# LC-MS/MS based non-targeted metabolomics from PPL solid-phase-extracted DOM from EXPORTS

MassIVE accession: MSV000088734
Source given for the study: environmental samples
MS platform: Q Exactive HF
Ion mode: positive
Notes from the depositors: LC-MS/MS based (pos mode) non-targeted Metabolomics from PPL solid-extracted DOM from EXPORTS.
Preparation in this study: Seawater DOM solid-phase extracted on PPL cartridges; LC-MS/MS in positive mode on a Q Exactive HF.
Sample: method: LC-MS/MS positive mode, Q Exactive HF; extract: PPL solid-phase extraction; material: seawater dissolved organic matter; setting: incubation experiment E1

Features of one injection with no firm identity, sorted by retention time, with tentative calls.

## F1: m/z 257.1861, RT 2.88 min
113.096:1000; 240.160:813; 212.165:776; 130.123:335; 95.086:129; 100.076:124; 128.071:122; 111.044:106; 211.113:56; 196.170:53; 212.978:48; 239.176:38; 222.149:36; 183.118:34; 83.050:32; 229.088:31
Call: [M+H]+ of C13H24N2O3; a weak lead is N'-(6-oxoheptyl)hexanediamide, CC(=O)CCCCCNC(=O)CCCCC(N)=O or something close to it. Likely class: Fatty Acyls. Confidence 0.50.
Ranked candidates for C13H24N2O3 [M+H]+: 0.29 N'-(6-oxoheptyl)hexanediamide, CC(=O)CCCCCNC(=O)CCCCC(N)=O | 0.71 other
Fragment ions: m/z 240.160 C13H22NO3+ (NH3 lost) | m/z 212.165 C12H22NO2+ (CH3NO lost) | m/z 196.170 C12H22NO+ (CH3NO2 lost) | m/z 130.123 C7H16NO+ | m/z 128.071 C6H10NO2+ | m/z 113.096 C7H13O+ | m/z 111.044 C6H7O2+ | m/z 100.076 C5H10NO+ | m/z 95.086 C7H11+

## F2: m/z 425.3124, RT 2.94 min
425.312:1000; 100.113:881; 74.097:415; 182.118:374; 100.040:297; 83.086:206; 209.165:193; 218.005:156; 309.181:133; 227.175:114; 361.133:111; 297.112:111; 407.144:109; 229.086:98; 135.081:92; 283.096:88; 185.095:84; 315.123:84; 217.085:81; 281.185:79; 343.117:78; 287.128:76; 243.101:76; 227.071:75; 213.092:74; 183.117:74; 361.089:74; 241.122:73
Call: Ion formula probably C22H41N4O4+. Confidence 0.53.
Fragment ions: m/z 425.312 precursor | m/z 229.086 C14H13O3+ | m/z 227.175 C12H23N2O2+ | m/z 227.071 C14H11O3+ | m/z 213.092 C14H13O2+ | m/z 209.165 C12H21N2O+ | m/z 183.117 C14H15+ | m/z 182.118 C10H16NO2+ | m/z 135.081 C9H11O+ | m/z 100.113 C6H14N+ | m/z 100.040 C4H6NO2+ | m/z 83.086 C6H11+ | m/z 74.097 C4H12N+

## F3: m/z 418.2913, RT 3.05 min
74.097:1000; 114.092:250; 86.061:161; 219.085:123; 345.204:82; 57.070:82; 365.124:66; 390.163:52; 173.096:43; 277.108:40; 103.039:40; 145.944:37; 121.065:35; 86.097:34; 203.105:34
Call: Tentative formulas, best first: C20H40N3O6+, score 0.58. Top candidate: [M+H]+ of C20H39N3O6. If C20H40N3O6+: fragments: 345.204 C16H29N2O6+, 173.096 C12H13O+, 114.092 C6H12NO+, 103.039 C4H7O3+, 86.061 C4H8NO+, 74.097 C4H12N+, 57.070 C4H9+. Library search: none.

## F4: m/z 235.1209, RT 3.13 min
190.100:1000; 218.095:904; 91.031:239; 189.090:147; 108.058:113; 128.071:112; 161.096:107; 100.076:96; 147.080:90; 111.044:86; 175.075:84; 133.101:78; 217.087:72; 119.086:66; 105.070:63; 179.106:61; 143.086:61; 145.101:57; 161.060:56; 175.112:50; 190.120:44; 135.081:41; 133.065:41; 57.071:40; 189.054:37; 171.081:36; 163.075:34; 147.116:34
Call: Neutral losses: NH3 to 218.095, CH3NO to 190.100. By mass alone: 143.086 C11H11+, 133.101 C10H13+, 128.071 C6H10NO2+, 119.086 C9H11+, 105.070 C8H9+, 100.076 C5H10NO+. Tentative formulas, best first: C10H20ClN2O2+, score 0.16. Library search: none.

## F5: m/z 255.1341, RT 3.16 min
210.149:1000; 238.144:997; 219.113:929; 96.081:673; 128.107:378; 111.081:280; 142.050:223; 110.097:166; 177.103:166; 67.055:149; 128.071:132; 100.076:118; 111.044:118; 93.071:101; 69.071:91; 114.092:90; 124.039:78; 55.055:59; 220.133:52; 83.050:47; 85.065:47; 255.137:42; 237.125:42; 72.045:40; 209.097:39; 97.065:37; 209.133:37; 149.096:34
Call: C12H19N2O4+; most likely C12H18N2O4 as [M+H]+. No structure assigned. Confidence 0.77.
Fragment ions: m/z 255.137 precursor | m/z 237.125 C12H17N2O3+ (H2O lost) | m/z 219.113 C12H15N2O2+ (2 H2O lost) | m/z 177.103 C10H13N2O+ (C2H6O3 lost) | m/z 142.050 C6H8NO3+ | m/z 128.107 C7H14NO+ | m/z 128.071 C6H10NO2+ | m/z 124.039 C6H6NO2+ | m/z 114.092 C6H12NO+ | m/z 111.081 C7H11O+ | m/z 111.044 C6H7O2+ | m/z 110.097 C7H12N+ | m/z 100.076 C5H10NO+ | m/z 96.081 C6H10N+ | m/z 93.071 C7H9+ | m/z 85.065 C5H9O+ | m/z 83.050 C5H7O+ | m/z 72.045 C3H6NO+ | m/z 69.071 C5H9+ | m/z 67.055 C5H7+ | m/z 55.055 C4H7+

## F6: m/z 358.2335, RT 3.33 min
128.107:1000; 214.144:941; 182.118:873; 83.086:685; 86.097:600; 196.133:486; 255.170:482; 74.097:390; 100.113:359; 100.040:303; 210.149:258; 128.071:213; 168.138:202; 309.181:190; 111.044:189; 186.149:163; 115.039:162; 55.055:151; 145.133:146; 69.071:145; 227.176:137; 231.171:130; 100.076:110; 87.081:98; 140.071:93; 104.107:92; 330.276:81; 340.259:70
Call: C17H32N3O5+; most likely C17H31N3O5 as [M+H]+. No structure assigned. This scan alone may not settle the call. Confidence 0.85.
Fragment ions: m/z 255.170 C13H23N2O3+ | m/z 231.171 C11H23N2O3+ | m/z 227.176 C12H23N2O2+ | m/z 214.144 C11H20NO3+ | m/z 210.149 C12H20NO2+ | m/z 196.133 C11H18NO2+ | m/z 186.149 C10H20NO2+ | m/z 182.118 C10H16NO2+ | m/z 168.138 C10H18NO+ | m/z 145.133 C7H17N2O+ | m/z 140.071 C7H10NO2+ | m/z 128.107 C7H14NO+ | m/z 128.071 C6H10NO2+ | m/z 115.039 C5H7O3+ | m/z 111.044 C6H7O2+ | m/z 104.107 C5H14NO+ | m/z 100.113 C6H14N+ | m/z 100.076 C5H10NO+ | m/z 100.040 C4H6NO2+ | m/z 87.081 C5H11O+ | m/z 86.097 C5H12N+ | m/z 83.086 C6H11+ | m/z 74.097 C4H12N+ | m/z 69.071 C5H9+ | m/z 55.055 C4H7+

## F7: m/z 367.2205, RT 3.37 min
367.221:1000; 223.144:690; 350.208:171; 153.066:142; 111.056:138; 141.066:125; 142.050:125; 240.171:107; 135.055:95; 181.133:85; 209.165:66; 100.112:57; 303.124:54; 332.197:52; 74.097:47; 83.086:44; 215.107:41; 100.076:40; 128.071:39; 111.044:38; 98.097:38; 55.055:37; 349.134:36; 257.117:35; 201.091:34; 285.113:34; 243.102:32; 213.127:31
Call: C17H32N2NaO5+; most likely C17H32N2O5 as [M+Na]+. No structure assigned. This ion alone may not settle the call. Confidence 0.89.
Fragment ions: m/z 367.221 precursor | m/z 223.144 C12H19N2O2+ | m/z 215.107 C14H15O2+ | m/z 209.165 C12H21N2O+ | m/z 201.091 C13H13O2+ | m/z 181.133 C10H17N2O+ | m/z 153.066 C7H9N2O2+ | m/z 142.050 C6H8NO3+ | m/z 141.066 C6H9N2O2+ | m/z 135.055 C7H7N2O+ | m/z 128.071 C6H10NO2+ | m/z 111.056 C5H7N2O+ | m/z 111.044 C6H7O2+ | m/z 100.112 C6H14N+ | m/z 100.076 C5H10NO+ | m/z 98.097 C6H12N+ | m/z 83.086 C6H11+ | m/z 74.097 C4H12N+ | m/z 55.055 C4H7+

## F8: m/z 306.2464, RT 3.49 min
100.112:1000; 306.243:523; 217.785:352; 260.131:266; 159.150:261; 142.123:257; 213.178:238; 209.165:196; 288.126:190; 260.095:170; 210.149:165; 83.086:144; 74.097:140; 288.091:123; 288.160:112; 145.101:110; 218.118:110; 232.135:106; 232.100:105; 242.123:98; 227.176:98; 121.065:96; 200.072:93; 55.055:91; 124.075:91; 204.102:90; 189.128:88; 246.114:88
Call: By mass alone: 100.112 C6H14N+, 83.086 C6H11+. No formula scored well. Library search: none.

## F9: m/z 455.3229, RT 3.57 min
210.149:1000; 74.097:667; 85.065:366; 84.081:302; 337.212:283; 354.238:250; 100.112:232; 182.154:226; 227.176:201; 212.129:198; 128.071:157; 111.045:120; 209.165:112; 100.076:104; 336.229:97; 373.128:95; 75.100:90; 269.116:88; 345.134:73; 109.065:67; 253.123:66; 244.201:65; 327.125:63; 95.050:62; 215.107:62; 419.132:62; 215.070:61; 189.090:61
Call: Ion formula probably C23H43N4O5+. This ion alone may not settle the call. Confidence 0.66.
Fragment ions: m/z 336.229 C18H30N3O3+ | m/z 227.176 C12H23N2O2+ | m/z 215.107 C14H15O2+ | m/z 212.129 C11H18NO3+ | m/z 210.149 C12H20NO2+ | m/z 209.165 C12H21N2O+ | m/z 182.154 C11H20NO+ | m/z 128.071 C6H10NO2+ | m/z 111.045 C6H7O2+ | m/z 109.065 C7H9O+ | m/z 100.112 C6H14N+ | m/z 100.076 C5H10NO+ | m/z 95.050 C6H7O+ | m/z 85.065 C5H9O+ | m/z 84.081 C5H10N+ | m/z 74.097 C4H12N+

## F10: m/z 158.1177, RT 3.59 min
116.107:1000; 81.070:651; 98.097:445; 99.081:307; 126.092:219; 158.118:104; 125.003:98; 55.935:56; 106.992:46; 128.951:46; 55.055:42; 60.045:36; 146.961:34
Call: C8H16NO2+; most likely C8H15NO2 as [M+H]+. No structure assigned. Confidence 0.86.
Ranked candidates for C8H15NO2 [M+H]+: 0.34 N-(6-oxohexyl)acetamide, CC(=O)NCCCCCC=O | 0.06 N-(5-oxohexyl)acetamide, CC(=O)CCCCNC(C)=O | 0.60 other
Fragment ions: m/z 158.118 precursor | m/z 126.092 C7H12NO+ (CH4O lost) | m/z 116.107 C6H14NO+ (C2H2O lost) | m/z 99.081 C6H11O+ (C2H5NO lost) | m/z 98.097 C6H12N+ (C2H4O2 lost) | m/z 81.070 C6H9+ (C2H7NO2 lost) | m/z 55.055 C4H7+

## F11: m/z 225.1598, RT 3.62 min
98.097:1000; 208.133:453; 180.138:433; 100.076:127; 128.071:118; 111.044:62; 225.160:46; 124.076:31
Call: Tentatively N',N'-bis(prop-2-enyl)hexanediamide, C=CCN(CC=C)C(=O)CCCCC(N)=O (C12H20N2O2, [M+H]+). Confidence 0.59.
Ranked candidates for C12H20N2O2 [M+H]+: 0.59 N',N'-bis(prop-2-enyl)hexanediamide, C=CCN(CC=C)C(=O)CCCCC(N)=O | 0.04 6-(7-azabicyclo[4.1.0]heptan-7-yl)-6-oxohexanamide, NC(=O)CCCCC(=O)N1C2CCCCC21 | 0.37 other
Fragment ions: m/z 225.160 precursor | m/z 208.133 C12H18NO2+ (NH3 lost) | m/z 180.138 C11H18NO+ (CH3NO lost) | m/z 128.071 C6H10NO2+ (C6H11N lost) | m/z 111.044 C6H7O2+ | m/z 100.076 C5H10NO+ | m/z 98.097 C6H12N+

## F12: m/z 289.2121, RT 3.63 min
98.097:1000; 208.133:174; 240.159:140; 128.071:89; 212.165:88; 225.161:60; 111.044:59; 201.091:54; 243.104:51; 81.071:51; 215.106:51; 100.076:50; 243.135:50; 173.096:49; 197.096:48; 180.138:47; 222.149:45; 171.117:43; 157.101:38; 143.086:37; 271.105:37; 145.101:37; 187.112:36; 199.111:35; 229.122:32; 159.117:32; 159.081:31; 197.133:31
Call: By mass alone: 128.071 C6H10NO2+, 111.044 C6H7O2+, 100.076 C5H10NO+, 98.097 C6H12N+, 81.071 C6H9+. Tentative formulas, best first: C14H29N2O4+, score 0.27. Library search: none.

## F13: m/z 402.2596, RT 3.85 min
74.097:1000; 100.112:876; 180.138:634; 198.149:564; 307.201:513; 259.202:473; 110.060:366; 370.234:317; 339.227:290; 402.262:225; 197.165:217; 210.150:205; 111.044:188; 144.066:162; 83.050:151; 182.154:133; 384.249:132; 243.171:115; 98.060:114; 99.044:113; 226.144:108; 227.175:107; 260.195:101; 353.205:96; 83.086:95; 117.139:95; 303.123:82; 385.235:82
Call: Ion formula probably C19H36N3O6+. Confidence 0.53.
Fragment ions: m/z 402.262 precursor | m/z 385.235 C19H33N2O6+ (NH3 lost) | m/z 259.202 C13H27N2O3+ | m/z 243.171 C12H23N2O3+ | m/z 227.175 C12H23N2O2+ | m/z 226.144 C12H20NO3+ | m/z 210.150 C12H20NO2+ | m/z 198.149 C11H20NO2+ | m/z 197.165 C11H21N2O+ | m/z 182.154 C11H20NO+ | m/z 180.138 C11H18NO+ | m/z 144.066 C6H10NO3+ | m/z 117.139 C6H17N2+ | m/z 111.044 C6H7O2+ | m/z 110.060 C6H8NO+ | m/z 100.112 C6H14N+ | m/z 99.044 C5H7O2+ | m/z 98.060 C5H8NO+ | m/z 83.086 C6H11+ | m/z 83.050 C5H7O+ | m/z 74.097 C4H12N+

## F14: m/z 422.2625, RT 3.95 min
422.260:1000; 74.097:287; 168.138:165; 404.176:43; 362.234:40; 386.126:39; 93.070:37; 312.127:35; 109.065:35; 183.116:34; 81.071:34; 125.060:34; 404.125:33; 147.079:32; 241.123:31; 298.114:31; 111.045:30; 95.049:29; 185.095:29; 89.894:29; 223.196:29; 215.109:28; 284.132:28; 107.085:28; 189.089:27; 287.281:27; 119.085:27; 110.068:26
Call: By mass alone: 111.045 C6H7O2+, 109.065 C7H9O+, 95.049 C6H7O+, 93.070 C7H9+, 81.071 C6H9+, 74.097 C4H12N+. No formula scored well. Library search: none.

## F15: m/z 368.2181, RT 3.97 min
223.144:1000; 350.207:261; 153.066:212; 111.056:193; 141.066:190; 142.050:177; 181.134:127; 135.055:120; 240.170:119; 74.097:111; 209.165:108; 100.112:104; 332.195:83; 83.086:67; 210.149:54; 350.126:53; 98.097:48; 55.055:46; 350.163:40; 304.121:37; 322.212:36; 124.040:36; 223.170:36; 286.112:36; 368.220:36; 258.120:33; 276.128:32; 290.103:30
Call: C18H30N3O5+; most likely C18H29N3O5 as [M+H]+. No structure assigned. Confidence 0.83.
Fragment ions: m/z 368.220 precursor | m/z 223.144 C12H19N2O2+ | m/z 210.149 C12H20NO2+ | m/z 209.165 C12H21N2O+ | m/z 181.134 C10H17N2O+ | m/z 153.066 C7H9N2O2+ | m/z 142.050 C6H8NO3+ | m/z 141.066 C6H9N2O2+ | m/z 135.055 C7H7N2O+ | m/z 111.056 C5H7N2O+ | m/z 100.112 C6H14N+ | m/z 98.097 C6H12N+ | m/z 83.086 C6H11+ | m/z 74.097 C4H12N+ | m/z 55.055 C4H7+
